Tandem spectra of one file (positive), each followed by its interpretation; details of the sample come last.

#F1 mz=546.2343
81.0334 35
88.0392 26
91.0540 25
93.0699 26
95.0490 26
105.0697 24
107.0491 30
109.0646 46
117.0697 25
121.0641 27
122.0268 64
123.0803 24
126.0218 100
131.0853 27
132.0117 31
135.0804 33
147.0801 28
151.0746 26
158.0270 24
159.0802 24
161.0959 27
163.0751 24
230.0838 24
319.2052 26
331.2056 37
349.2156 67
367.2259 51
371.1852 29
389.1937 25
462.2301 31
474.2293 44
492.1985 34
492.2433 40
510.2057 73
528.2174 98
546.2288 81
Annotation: Low-mass fragments fit 135.0804 C9H11O+, 131.0853 C10H11+, 123.0803 C8H11O+, 117.0697 C9H9+, 109.0646 C7H9O+, 107.0491 C7H7O+, 105.0697 C8H9+, 95.0490 C6H7O+, 93.0699 C7H9+, 91.0540 C7H7+, 88.0392 C3H6NO2+, 81.0334 C5H5O+. Commonly read as 91.0540 (benzyl or tropylium), though other structures fit. Eluted at 9.0 min.

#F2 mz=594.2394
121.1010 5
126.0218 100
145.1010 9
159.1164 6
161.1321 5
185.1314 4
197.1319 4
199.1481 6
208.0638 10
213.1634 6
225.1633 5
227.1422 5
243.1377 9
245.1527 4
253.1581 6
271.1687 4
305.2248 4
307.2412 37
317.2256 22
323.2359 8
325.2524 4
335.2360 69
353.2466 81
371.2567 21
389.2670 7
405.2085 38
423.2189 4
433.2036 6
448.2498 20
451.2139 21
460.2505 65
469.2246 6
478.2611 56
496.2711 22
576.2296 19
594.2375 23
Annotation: C26H44NO10S2+; most likely C26H43NO10S2 as [M+H]+. No structure assigned. Estimated probability 0.89. Eluted at 9.0 min.
Structure candidates for C26H43NO10S2 [M+H]+, most likely first: 7% CC(CCC(=O)NCCS(=O)(=O)O)C1CCC2C3C(=O)CC4CC(OS(=O)(=O)O)CCC4(C)C3CC(O)C12C (in silico); 5% CC(CCC(=O)NCCS(=O)(=O)O)C1CCC2C3C(OS(=O)(=O)O)CC4CC(=O)CCC4(C)C3CC(O)C12C (in silico); 88% other
Fragment ions: 121.1010 C9H13+; 126.0218 C2H8NO3S+; 145.1010 C11H13+; 159.1164 C12H15+; 161.1321 C12H17+; 197.1319 C15H17+; 199.1481 C15H19+; 208.0638 C7H14NO4S+; 213.1634 C16H21+; 225.1633 C17H21+; 227.1422 C16H19O+; 243.1377 C16H19O2+; 245.1527 C16H21O2+; 253.1581 C18H21O+; 305.2248 C23H29+; 307.2412 C23H31+; 317.2256 C24H29+; 323.2359 C23H31O+; 335.2360 C24H31O+; 353.2466 C24H33O2+; 371.2567 C24H35O3+; 389.2670 C24H37O4+; 405.2085 C23H33O4S+ (loss of C3H11NO6S); 433.2036 C24H33O5S+ (loss of C2H11NO5S); 448.2498 C25H38NO4S+ (loss of CH6O6S); 451.2139 C24H35O6S+ (loss of C2H9NO4S); 469.2246 C24H37O7S+ (loss of C2H7NO3S); 496.2711 C26H42NO6S+ (loss of H2O4S); 576.2296 C26H42NO9S2+ (loss of H2O); 594.2375 C26H44NO10S2+ (precursor)

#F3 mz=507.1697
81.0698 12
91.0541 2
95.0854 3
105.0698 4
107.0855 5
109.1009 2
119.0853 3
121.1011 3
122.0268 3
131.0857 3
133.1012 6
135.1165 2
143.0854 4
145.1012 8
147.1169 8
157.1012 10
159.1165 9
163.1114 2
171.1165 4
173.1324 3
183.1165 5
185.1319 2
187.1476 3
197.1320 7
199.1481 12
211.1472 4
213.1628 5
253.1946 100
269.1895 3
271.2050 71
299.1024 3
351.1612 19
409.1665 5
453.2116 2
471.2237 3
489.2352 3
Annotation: Low-mass fragments fit 159.1165 C12H15+, 157.1012 C12H13+, 147.1169 C11H15+, 145.1012 C11H13+, 133.1012 C10H13+, 81.0698 C6H9+. Eluted at 9.0 min.

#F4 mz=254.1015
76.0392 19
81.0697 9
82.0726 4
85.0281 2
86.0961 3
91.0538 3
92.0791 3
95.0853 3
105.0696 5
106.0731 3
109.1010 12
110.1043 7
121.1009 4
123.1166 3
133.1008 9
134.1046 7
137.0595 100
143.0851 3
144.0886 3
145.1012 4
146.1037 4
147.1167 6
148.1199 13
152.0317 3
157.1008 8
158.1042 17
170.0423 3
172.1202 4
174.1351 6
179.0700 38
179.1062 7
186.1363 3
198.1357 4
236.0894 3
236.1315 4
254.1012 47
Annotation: C12H16NO5+; most likely C12H15NO5 as [M+H]+. No structure assigned. This scan alone may not settle the call. Estimated probability 0.85. Eluted at 9.1 min.
Fragment ions: 76.0392 C2H6NO2+ (loss of C10H10O3); 81.0697 C6H9+ (loss of C6H7NO5); 105.0696 C8H9+ (loss of C4H7NO5); 109.1010 C8H13+ (loss of C4H3NO5); 121.1009 C9H13+ (loss of C3H3NO5); 133.1008 C10H13+ (loss of C2H3NO5); 137.0595 C8H9O2+ (loss of C4H7NO3); 147.1167 C11H15+ (loss of CHNO5); 179.0700 C10H11O3+ (loss of C2H5NO2); 179.1062 C11H15O2+ (loss of CHNO3); 254.1012 C12H16NO5+ (precursor)

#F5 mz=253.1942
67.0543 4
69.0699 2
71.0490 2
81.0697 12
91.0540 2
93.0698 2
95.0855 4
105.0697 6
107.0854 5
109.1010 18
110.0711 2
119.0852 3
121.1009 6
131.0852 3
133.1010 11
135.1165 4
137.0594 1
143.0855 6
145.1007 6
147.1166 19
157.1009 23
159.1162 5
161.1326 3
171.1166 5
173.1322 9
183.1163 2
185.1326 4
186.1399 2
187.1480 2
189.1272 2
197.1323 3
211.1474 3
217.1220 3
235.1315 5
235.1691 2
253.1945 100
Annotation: C19H25+; most likely C19H28O2 as [M+H-2H2O]+. No structure assigned. Estimated probability 0.72. Eluted at 9.1 min.
Structure candidates for C19H28O2 [M+H-2H2O]+, most likely first: 7% CC12C=CCC1C1C(O)C=C3CC(O)CCC3(C)C1CC2 (in silico); 6% CC12CCC(O)CC1=CC=C1C2CCC2(C)C(O)CCC12; 3% CC12CCC=CC1=CC(O)C1C2CCC2(C)C(O)CCC12 (in silico); 84% other
Fragment ions: 67.0543 C5H7+ (loss of C14H18); 69.0699 C5H9+ (loss of C14H16); 81.0697 C6H9+ (loss of C13H16); 91.0540 C7H7+ (loss of C12H18); 93.0698 C7H9+ (loss of C12H16); 95.0855 C7H11+ (loss of C12H14); 105.0697 C8H9+ (loss of C11H16); 107.0854 C8H11+ (loss of C11H14); 109.1010 C8H13+ (loss of C11H12); 119.0852 C9H11+ (loss of C10H14); 121.1009 C9H13+ (loss of C10H12); 131.0852 C10H11+ (loss of C9H14); 133.1010 C10H13+ (loss of C9H12); 135.1165 C10H15+ (loss of C9H10); 143.0855 C11H11+ (loss of C8H14); 145.1007 C11H13+ (loss of C8H12); 147.1166 C11H15+ (loss of C8H10); 157.1009 C12H13+ (loss of C7H12); 159.1162 C12H15+ (loss of C7H10); 161.1326 C12H17+ (loss of C7H8); 171.1166 C13H15+ (loss of C6H10); 173.1322 C13H17+ (loss of C6H8); 183.1163 C14H15+ (loss of C5H10); 185.1326 C14H17+ (loss of C5H8); 187.1480 C14H19+ (loss of C5H6); 197.1323 C15H17+ (loss of C4H8); 211.1474 C16H19+ (loss of C3H6); 253.1945 C19H25+ (precursor)

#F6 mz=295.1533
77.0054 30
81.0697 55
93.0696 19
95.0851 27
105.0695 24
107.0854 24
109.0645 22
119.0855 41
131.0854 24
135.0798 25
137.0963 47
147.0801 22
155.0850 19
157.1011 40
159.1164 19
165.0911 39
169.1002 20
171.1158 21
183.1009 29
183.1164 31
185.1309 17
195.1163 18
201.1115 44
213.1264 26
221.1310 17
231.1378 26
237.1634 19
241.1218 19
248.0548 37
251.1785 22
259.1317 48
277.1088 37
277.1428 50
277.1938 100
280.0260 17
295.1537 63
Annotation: Tentative composition C16H23O5+. Estimated probability 0.84. Eluted at 9.1 min.
Fragment ions: 81.0697 C6H9+; 93.0696 C7H9+; 95.0851 C7H11+; 105.0695 C8H9+ (loss of C8H14O5); 107.0854 C8H11+ (loss of C8H12O5); 109.0645 C7H9O+ (loss of C9H14O4); 119.0855 C9H11+ (loss of C7H12O5); 131.0854 C10H11+ (loss of C6H12O5); 135.0798 C9H11O+ (loss of C7H12O4); 137.0963 C9H13O+ (loss of C7H10O4); 147.0801 C10H11O+ (loss of C6H12O4); 155.0850 C12H11+ (loss of C4H12O5); 157.1011 C12H13+ (loss of C4H10O5); 159.1164 C12H15+ (loss of C4H8O5); 165.0911 C10H13O2+ (loss of C6H10O3); 169.1002 C13H13+ (loss of C3H10O5); 171.1158 C13H15+ (loss of C3H8O5); 183.1009 C10H15O3+ (loss of C6H8O2); 183.1164 C14H15+ (loss of C2H8O5); 195.1163 C15H15+ (loss of CH8O5); 201.1115 C10H17O4+ (loss of C6H6O); 213.1264 C15H17O+ (loss of CH6O4); 231.1378 C15H19O2+ (loss of CH2O2 + H2O); 241.1218 C16H17O2+ (loss of 3 H2O); 259.1317 C16H19O3+ (loss of 2 H2O); 277.1428 C16H21O4+ (loss of H2O); 295.1537 C16H23O5+ (precursor)

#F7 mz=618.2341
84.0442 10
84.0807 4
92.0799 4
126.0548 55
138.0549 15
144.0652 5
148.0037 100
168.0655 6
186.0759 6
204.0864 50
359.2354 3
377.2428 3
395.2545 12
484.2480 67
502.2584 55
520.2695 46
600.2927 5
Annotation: Tentatively 3-Sulfocholyltaurine, CC(CCC(=O)NCCS(=O)(=O)O)C1CCC2C3C(O)CC4CC(OS(=O)(=O)O)CCC4(C)C3CC(O)C12C or a related isomer (C26H45NO10S2, [M+Na]+). Estimated probability 0.51. Eluted at 9.1 min.
Structure candidates for C26H45NO10S2 [M+Na]+, most likely first: 13% 3-Sulfocholyltaurine, CC(CCC(=O)NCCS(=O)(=O)O)C1CCC2C3C(O)CC4CC(OS(=O)(=O)O)CCC4(C)C3CC(O)C12C; 9% CC(CCC(=O)NCCS(=O)(=O)O)C1CCC2C3C(OS(=O)(=O)O)CC4CC(O)CCC4(C)C3CC(O)C12C; 7% CC(CCC(=O)NCCS(=O)(=O)O)C1CCC2C3C(OS(=O)(=O)O)C(O)C4CC(O)CCC4(C)C3CCC12C; 71% other
Fragment ions: 84.0442 C4H6NO+; 126.0548 C6H8NO2+; 138.0549 C7H8NO2+; 144.0652 C6H10NO3+; 168.0655 C8H10NO3+; 186.0759 C8H12NO4+; 484.2480 C25H40O7S+•; 520.2695 C26H43NNaO6S+ (loss of H2O4S)

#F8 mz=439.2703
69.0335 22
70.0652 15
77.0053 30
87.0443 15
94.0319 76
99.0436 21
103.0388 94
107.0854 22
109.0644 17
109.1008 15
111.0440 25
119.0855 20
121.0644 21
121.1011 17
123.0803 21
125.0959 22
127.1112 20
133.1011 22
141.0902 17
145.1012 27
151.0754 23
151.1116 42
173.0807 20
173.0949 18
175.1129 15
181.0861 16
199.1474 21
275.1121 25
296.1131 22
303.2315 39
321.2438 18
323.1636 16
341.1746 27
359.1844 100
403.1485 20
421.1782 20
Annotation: Low-mass fragments fit 173.0807 C8H13O4+, 151.1116 C10H15O+, 151.0754 C9H11O2+, 145.1012 C11H13+, 133.1011 C10H13+, 127.1112 C8H15O+, 125.0959 C8H13O+, 123.0803 C8H11O+, 121.1011 C9H13+, 121.0644 C8H9O+, 119.0855 C9H11+, 111.0440 C6H7O2+, 109.1008 C8H13+, 109.0644 C7H9O+, 107.0854 C8H11+, 103.0388 C4H7O3+, 99.0436 C5H7O2+, 87.0443 C4H7O2+, 70.0652 C4H8N+, 69.0335 C4H5O+. Commonly read as 70.0652 (proline immonium), though other structures fit. Eluted at 9.1 min.

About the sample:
Species: Homo sapiens
Preparation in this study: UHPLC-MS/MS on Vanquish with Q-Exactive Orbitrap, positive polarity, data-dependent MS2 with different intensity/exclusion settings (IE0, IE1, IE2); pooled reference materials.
Run details: material: meconium; method: LC-MS/MS positive, data-dependent MS2 setting IE2
Study: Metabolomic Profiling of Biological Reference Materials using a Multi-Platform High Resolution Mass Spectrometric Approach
Keywords: Metabolomics, Biofluid
MassIVE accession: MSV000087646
